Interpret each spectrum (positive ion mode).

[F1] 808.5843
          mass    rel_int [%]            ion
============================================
      146.9824          100.0   C2H5NaO4P+
      184.0740            4.3
      265.2538            4.5     C18H33O+
      467.2552            7.2 C23H41NaO6P+
      603.5374           43.0
      625.5193           75.6
      749.5122           25.0 C41H75NaO8P+ (loss of C3H9N)
      808.5857            9.4 C44H84NNaO8P+ precursor
-> Ion formula C44H84NNaO8P+; adduct and structure open. Class: Glycerophospholipids. Eluted at 20.9 min.

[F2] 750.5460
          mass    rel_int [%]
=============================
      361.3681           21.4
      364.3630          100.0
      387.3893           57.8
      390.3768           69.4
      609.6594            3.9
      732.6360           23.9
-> Tentative composition C43H77NO7P+. A better scan would help confirm this. Eluted at 20.5 min.

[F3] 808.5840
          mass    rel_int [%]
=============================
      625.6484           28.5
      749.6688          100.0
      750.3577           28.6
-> Ion formula C44H84NNaO8P+; adduct and structure open. A better scan would help confirm this. Much of the strong signal is not assigned to this ion. Eluted at 20.8 min.

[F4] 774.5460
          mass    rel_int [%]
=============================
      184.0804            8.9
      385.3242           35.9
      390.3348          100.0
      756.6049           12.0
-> Ion formula C45H77NO7P+; adduct and structure open. A better scan would help confirm this. Eluted at 20.0 min.

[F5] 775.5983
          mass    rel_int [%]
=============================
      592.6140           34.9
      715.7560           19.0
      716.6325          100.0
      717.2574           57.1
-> Tentative composition C42H84N2O8P+. A better scan would help confirm this. Eluted at 19.6 min.

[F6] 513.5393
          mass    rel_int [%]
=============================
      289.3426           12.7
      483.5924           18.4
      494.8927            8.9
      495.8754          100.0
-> Reads as inorganic or metal-containing ion. Eluted at 19.8 min.

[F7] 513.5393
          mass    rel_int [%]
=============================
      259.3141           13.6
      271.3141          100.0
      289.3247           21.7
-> Reads as inorganic or metal-containing ion. A better scan would help confirm this. Eluted at 19.8 min.

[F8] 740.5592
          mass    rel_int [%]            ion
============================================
      146.9823           23.9   C2H5NaO4P+
      535.5106           33.0
      557.4925           18.1
      681.4856          100.0 C37H71NaO7P+ (loss of C3H9N)
      740.5592           23.6 C40H80NNaO7P+ precursor
-> Tentatively the lipid PC O-32:1 (C40H80NO7P, [M+Na]+). Eluted at 20.2 min.

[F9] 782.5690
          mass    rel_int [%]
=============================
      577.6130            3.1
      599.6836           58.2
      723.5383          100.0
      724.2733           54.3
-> Tentative composition C42H82NNaO8P+. Much of the strong signal is not assigned to this ion. Eluted at 20.5 min.

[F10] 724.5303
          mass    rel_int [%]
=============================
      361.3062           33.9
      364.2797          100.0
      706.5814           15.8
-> Tentative composition C41H75NO7P+. A better scan would help confirm this. Eluted at 20.4 min.

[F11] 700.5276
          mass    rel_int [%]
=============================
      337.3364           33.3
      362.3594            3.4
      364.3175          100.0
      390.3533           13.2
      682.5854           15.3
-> Tentative composition C39H75NO7P+. A better scan would help confirm this. Eluted at 20.7 min.

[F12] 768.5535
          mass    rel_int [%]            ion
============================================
      146.9824          100.0   C2H5NaO4P+
      184.0741           12.5
      563.5058           45.3
      585.4877           67.7
      709.4806           25.9 C38H71NaO8P+ (loss of C3H9N)
      768.5540           11.1 C41H80NNaO8P+ precursor
-> C41H80NNaO8P+; most likely C41H80NO8P as [M+Na]+. No structure assigned. Class: Glycerophospholipids. Eluted at 19.7 min.

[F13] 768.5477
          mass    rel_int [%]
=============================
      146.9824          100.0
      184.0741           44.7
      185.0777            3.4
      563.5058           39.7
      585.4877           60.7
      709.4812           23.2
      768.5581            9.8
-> Tentative composition C43H77NO8P+. Class: Glycerophospholipids. What was isolated is the M+2 isotope of that ion. Eluted at 19.5 min.

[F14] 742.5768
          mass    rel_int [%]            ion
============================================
      184.0609           84.4    C8H10NO4+
      502.3729            6.5
      601.5989          100.0
      681.5767           10.6
      682.5934           92.5
      683.5880           58.0
-> Tentative composition C42H81NO7P+. A better scan would help confirm this. Eluted at 20.3 min.

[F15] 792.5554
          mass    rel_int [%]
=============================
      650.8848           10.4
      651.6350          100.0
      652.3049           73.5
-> Tentative composition C45H79NO8P+. Much of the strong signal is not assigned to this ion. Eluted at 20.7 min.

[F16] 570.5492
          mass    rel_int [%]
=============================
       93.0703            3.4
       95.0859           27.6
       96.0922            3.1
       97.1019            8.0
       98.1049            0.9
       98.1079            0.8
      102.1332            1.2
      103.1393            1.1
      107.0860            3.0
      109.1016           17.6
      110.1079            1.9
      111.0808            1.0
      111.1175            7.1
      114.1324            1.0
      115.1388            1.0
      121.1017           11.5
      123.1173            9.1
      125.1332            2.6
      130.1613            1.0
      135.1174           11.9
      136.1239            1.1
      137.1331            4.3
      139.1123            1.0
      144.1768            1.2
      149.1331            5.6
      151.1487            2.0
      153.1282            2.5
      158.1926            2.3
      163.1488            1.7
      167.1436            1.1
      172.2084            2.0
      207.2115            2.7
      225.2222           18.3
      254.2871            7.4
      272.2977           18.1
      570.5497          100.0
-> Small ions: 163.1488 C12H19+, 153.1282 C10H17O+, 151.1487 C11H19+, 149.1331 C11H17+, 137.1331 C10H17+, 135.1174 C10H15+, 125.1332 C9H17+, 123.1173 C9H15+, 121.1017 C9H13+, 111.1175 C8H15+, 109.1016 C8H13+, 107.0860 C8H11+, 97.1019 C7H13+, 95.0859 C7H11+, 93.0703 C7H9+. Eluted at 20.0 min.

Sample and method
Organism or sample type: Homo sapiens
Acquired on: LTQ Orbitrap Velos
Preparation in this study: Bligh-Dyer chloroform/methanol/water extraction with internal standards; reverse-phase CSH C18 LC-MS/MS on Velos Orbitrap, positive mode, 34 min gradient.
Sample: material: cells; treatment: empty vector control (PLVX); time: 48 h; strain: HEK293T
Dataset: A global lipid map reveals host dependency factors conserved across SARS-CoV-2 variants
